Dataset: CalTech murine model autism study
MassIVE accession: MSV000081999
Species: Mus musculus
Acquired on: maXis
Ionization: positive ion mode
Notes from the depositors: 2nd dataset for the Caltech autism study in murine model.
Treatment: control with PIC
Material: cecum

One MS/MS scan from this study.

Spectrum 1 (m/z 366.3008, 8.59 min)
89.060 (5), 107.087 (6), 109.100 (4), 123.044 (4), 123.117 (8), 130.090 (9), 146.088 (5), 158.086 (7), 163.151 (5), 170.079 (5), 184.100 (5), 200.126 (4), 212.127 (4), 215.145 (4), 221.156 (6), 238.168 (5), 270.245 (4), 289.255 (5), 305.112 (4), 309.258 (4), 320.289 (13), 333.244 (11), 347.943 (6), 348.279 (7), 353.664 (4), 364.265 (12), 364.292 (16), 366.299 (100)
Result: Ion formula probably C22H40NO3+.
